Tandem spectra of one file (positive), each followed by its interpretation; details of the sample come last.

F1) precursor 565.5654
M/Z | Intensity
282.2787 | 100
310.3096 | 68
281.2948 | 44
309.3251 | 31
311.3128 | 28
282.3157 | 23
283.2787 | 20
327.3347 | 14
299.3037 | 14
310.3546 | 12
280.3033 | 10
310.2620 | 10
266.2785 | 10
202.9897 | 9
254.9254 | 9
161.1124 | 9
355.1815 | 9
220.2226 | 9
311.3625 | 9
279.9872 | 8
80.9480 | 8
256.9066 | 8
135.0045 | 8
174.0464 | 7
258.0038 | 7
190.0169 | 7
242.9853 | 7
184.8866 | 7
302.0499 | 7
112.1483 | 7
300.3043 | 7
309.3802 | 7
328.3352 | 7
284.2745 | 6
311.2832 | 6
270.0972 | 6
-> Fragment formulas: 310.3096 C20H40NO+, 282.2787 C18H36NO+. Ion formula probably C36H73N2O2+. tR 10.5 min.
Structure candidates for C36H72N2O2 [M+H]+, most likely first: N-[2-(hexadecanoylamino)ethyl]octadecanamide, CCCCCCCCCCCCCCCCCC(=O)NCCNC(=O)CCCCCCCCCCCCCCC, p=29%; N-[4-(hexadecanoylamino)butyl]hexadecanamide, CCCCCCCCCCCCCCCC(=O)NCCCCNC(=O)CCCCCCCCCCCCCCC, p=8%; not listed, p=63%

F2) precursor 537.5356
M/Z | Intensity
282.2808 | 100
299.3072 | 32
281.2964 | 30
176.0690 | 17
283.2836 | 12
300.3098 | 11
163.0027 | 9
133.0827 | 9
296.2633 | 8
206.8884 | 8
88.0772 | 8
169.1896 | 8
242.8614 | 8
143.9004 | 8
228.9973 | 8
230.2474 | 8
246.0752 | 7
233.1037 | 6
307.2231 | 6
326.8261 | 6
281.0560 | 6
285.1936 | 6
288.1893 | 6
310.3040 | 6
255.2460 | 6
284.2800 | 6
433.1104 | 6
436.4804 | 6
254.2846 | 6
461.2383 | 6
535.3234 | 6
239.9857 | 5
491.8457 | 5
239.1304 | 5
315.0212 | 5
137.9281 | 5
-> Assigned ions: 299.3072 C18H39N2O+, 282.2808 C18H36NO+. Likely formula C34H68N2O2 ([M+H]+, ion C34H69N2O2+). tR 10.5 min.
Structure candidates for C34H68N2O2 [M+H]+, most likely first: N-[2-(hexadecanoylamino)ethyl]hexadecanamide, CCCCCCCCCCCCCCCC(=O)NCCNC(=O)CCCCCCCCCCCCCCC, p=37%; 2-hexyl-N-[2-(2-hexyldecanoylamino)ethyl]decanamide, CCCCCCCCC(CCCCCC)C(=O)NCCNC(=O)C(CCCCCC)CCCCCCCC, p=5%; not listed, p=58%

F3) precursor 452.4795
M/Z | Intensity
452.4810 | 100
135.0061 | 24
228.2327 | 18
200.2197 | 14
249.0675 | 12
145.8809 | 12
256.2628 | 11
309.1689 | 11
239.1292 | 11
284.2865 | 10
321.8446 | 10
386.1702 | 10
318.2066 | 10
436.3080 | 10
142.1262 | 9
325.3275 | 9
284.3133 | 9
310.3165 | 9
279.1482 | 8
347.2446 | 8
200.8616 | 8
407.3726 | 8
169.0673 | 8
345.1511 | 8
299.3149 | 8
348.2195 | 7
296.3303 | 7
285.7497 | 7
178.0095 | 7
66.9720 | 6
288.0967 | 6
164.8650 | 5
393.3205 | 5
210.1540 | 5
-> Ion formula probably C30H62NO+. A better scan would help confirm this. tR 10.5 min.

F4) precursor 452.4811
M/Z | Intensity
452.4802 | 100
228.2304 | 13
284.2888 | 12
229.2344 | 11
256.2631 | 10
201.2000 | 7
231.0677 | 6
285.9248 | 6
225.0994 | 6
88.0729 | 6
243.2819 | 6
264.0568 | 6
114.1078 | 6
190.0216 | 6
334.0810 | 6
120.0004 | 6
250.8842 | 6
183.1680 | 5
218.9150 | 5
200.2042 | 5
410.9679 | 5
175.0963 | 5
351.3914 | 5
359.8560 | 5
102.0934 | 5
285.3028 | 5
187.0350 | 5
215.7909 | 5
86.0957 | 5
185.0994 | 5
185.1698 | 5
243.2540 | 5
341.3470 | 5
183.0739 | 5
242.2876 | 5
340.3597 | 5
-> Fragments: 256.2631 C16H34NO+, 86.0957 C5H12N+. Ion formula probably C30H62NO+. tR 10.6 min.

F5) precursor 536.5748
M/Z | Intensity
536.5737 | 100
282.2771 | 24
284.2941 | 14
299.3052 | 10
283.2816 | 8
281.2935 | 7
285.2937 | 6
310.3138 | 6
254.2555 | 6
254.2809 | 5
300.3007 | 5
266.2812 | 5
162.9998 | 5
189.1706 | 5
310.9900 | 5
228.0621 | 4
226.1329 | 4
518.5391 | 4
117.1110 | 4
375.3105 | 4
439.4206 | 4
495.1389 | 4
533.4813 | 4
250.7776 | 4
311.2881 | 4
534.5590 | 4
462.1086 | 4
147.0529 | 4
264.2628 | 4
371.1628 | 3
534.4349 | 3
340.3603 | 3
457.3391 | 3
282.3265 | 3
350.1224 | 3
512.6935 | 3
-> Peaks explained: 284.2941 C18H38NO+, 282.2771 C18H36NO+. Ion formula probably C36H74NO+. tR 11.0 min.

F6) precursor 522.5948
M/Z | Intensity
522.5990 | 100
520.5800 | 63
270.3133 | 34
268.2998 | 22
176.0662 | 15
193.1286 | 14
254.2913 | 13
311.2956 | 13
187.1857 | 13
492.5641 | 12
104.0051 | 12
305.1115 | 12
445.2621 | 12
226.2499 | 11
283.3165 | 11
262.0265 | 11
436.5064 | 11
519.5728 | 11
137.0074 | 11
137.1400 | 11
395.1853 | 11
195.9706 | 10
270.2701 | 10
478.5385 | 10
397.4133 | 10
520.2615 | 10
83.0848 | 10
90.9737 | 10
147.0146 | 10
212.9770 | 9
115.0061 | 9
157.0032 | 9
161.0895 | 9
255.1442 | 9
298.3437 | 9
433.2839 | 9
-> Assigned ions: 268.2998 C18H38N+, 83.0848 C6H11+. Ion formula probably C36H76N+. tR 11.9 min.

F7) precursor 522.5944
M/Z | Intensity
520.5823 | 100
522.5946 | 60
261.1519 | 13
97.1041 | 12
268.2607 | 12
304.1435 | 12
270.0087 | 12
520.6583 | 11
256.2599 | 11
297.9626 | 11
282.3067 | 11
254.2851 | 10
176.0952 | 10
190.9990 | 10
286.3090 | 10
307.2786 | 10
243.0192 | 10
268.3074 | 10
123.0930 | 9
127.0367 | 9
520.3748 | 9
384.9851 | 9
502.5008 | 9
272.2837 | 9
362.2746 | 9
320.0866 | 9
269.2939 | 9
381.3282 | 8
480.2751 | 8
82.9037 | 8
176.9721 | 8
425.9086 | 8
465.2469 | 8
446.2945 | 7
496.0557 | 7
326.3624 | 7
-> Ion formula probably C36H76N+. tR 12.2 min.

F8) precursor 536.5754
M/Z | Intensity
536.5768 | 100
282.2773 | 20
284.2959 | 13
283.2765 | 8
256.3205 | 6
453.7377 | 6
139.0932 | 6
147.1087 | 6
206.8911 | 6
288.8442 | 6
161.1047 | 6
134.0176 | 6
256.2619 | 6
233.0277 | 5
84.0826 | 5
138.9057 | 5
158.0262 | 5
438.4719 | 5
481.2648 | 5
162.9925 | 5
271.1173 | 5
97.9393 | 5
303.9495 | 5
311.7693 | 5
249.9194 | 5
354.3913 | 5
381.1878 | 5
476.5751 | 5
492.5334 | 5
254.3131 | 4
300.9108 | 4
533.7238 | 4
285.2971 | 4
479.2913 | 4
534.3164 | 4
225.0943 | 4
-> Fragment formulas: 284.2959 C18H38NO+, 282.2773 C18H36NO+, 256.2619 C16H34NO+. Ion formula probably C36H74NO+. tR 12.2 min.

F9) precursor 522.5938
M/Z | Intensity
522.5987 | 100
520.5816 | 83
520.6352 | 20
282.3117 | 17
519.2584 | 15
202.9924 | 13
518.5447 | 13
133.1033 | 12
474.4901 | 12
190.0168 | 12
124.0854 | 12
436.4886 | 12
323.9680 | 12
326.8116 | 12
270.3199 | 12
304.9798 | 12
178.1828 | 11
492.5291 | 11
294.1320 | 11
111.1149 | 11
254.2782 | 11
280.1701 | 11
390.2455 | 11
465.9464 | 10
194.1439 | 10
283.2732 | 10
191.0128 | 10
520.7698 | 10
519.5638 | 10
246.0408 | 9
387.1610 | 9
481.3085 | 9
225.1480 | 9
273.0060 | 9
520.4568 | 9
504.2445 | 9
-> Ion formula probably C36H76N+. A better scan would help confirm this. Much of the strong signal is not assigned to this ion. tR 12.3 min.

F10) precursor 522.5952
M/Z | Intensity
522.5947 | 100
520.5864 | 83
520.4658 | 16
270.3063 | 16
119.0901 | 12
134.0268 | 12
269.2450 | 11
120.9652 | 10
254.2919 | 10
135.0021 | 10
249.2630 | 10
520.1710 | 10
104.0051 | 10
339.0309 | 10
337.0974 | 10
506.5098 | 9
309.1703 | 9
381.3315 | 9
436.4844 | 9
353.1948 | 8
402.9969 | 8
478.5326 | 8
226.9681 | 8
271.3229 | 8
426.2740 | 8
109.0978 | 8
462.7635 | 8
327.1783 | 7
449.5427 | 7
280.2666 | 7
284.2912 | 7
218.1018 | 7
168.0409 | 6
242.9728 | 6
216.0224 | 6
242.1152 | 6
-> Ion formula probably C36H76N+. tR 12.4 min.

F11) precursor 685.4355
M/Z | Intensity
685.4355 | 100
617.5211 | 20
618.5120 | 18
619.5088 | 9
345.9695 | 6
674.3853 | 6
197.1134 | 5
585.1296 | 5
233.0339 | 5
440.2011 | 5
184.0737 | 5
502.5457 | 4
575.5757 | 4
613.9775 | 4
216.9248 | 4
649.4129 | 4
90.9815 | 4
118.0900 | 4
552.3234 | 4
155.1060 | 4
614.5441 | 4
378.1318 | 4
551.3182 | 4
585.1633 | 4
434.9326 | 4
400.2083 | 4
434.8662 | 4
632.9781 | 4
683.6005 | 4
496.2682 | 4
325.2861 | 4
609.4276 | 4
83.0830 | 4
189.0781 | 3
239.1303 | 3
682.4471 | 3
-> Mass differences fit 2 H2O to 649.4129. Composition C42H63NaO4P+; not identified further. Another ion of the same compound would help confirm this. tR 12.5 min.

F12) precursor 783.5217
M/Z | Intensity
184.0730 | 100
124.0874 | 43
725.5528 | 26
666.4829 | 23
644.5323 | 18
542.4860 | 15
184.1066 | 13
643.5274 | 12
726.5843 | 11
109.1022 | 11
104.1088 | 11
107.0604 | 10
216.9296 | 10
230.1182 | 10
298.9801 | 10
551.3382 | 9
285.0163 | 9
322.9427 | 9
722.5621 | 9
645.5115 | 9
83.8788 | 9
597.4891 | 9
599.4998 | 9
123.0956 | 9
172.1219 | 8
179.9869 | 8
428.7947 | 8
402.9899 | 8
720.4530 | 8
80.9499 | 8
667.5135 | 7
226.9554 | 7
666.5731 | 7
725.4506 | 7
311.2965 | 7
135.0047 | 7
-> Low-mass fragments fit 109.1022 C8H13+, 107.0604 C6H7N2+. No formula scored well. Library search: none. tR 12.9 min.

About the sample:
Organism or sample type: Homo sapiens
Instrument: maXis
Preparation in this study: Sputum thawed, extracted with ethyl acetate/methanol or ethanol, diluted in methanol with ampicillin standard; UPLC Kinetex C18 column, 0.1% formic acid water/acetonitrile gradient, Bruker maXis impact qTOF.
Run details: method: C18 reversed-phase, positive ESI, maXis qTOF; material: sputum
Title: Cross Sectional CF Sputum Samples
Accession: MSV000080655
